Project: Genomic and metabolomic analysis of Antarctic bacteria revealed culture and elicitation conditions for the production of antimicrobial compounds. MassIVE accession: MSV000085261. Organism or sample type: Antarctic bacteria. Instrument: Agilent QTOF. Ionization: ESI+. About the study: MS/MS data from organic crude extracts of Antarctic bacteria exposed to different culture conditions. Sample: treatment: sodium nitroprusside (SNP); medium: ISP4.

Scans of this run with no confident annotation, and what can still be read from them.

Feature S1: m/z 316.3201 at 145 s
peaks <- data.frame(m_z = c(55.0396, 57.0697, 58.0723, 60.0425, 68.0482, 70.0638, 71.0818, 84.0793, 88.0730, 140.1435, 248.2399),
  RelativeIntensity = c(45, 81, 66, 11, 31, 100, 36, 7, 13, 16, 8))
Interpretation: Best ion formula, uncertain: C19H42NO2+. Confidence 0.78.
Annotated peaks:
- m/z 140.1435 C9H18N+
- m/z 84.0793 C5H10N+
- m/z 70.0638 C4H8N+
- m/z 68.0482 C4H6N+
- m/z 57.0697 C4H9+

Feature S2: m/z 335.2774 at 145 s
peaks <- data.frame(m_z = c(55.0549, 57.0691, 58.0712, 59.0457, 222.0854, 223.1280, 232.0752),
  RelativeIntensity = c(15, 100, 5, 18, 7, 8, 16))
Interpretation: Best ion formula, uncertain: C18H39O5+. Confidence 0.69.
Annotated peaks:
- m/z 57.0691 C4H9+
- m/z 55.0549 C4H7+

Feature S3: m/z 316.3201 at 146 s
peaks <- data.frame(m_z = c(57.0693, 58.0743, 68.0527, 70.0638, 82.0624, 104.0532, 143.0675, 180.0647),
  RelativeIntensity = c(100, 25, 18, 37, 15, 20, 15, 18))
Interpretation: The ion is C19H42NO2+. This scan alone may not settle the call. Confidence 0.92.
Annotated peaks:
- m/z 57.0693 C4H9+

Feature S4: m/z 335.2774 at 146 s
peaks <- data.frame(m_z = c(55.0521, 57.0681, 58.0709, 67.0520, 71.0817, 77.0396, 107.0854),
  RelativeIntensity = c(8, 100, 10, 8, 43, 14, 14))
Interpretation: Best ion formula, uncertain: C18H39O5+. Confidence 0.72.
Chance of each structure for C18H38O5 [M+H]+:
- 2-[2-[2-(2-decoxyethoxy)ethoxy]ethoxy]ethanol, CCCCCCCCCCOCCOCCOCCOCCO (0.25)
- 2-[2-[2-[2-(8-methylnonoxy)ethoxy]ethoxy]ethoxy]ethanol, CC(C)CCCCCCCOCCOCCOCCOCCO (0.04)
- 2-[2-[2-[2-(3-methylnonoxy)ethoxy]ethoxy]ethoxy]ethanol, CCCCCCC(C)CCOCCOCCOCCOCCO (0.03)
- none of these (0.68)
Annotated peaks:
- m/z 107.0854 C8H11+
- m/z 77.0396 C6H5+
- m/z 57.0681 C4H9+

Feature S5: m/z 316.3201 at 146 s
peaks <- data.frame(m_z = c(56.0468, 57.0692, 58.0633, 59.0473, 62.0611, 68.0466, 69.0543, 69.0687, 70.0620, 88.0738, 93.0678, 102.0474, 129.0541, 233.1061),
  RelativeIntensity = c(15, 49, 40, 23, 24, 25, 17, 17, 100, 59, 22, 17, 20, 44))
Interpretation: Ion C19H42NO2+, likely [M+H]+ of C19H41NO2; structure open. Some main peaks are unassigned, so the spectrum may be mixed.

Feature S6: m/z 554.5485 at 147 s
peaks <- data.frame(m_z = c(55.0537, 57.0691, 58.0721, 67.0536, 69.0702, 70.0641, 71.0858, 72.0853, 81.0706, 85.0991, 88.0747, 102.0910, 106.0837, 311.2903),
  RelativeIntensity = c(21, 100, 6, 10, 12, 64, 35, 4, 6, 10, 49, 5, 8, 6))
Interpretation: Best ion formula, uncertain: C35H72NO3+. Confidence 0.88.
Annotated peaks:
- m/z 311.2903 C20H39O2+
- m/z 81.0706 C6H9+
- m/z 71.0858 C5H11+
- m/z 69.0702 C5H9+
- m/z 67.0536 C5H7+
- m/z 57.0691 C4H9+
- m/z 55.0537 C4H7+

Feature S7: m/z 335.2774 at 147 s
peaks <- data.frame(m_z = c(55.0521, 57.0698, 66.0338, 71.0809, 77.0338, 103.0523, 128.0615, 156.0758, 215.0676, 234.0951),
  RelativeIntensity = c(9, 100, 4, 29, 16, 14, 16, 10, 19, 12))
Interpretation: Ion C18H39O5+, likely [M+H]+ of C18H38O5; structure open. This scan alone may not settle the call. Confidence 0.92.
Chance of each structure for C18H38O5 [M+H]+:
- 2-[2-[2-(2-decoxyethoxy)ethoxy]ethoxy]ethanol, CCCCCCCCCCOCCOCCOCCOCCO (0.42)
- 2-[2-[2-[2-(3-methylnonoxy)ethoxy]ethoxy]ethoxy]ethanol, CCCCCCC(C)CCOCCOCCOCCOCCO (0.05)
- none of these (0.53)
Annotated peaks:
- m/z 103.0523 C8H7+
- m/z 57.0698 C4H9+

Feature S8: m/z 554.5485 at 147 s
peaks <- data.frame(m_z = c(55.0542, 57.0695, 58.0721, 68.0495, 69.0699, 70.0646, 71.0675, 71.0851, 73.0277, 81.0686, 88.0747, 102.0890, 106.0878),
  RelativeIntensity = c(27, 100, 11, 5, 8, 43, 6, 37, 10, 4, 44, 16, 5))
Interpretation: Best ion formula, uncertain: C35H72NO3+. Confidence 0.88.
Annotated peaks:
- m/z 81.0686 C6H9+
- m/z 73.0277 C3H5O2+
- m/z 71.0851 C5H11+
- m/z 69.0699 C5H9+
- m/z 57.0695 C4H9+
- m/z 55.0542 C4H7+
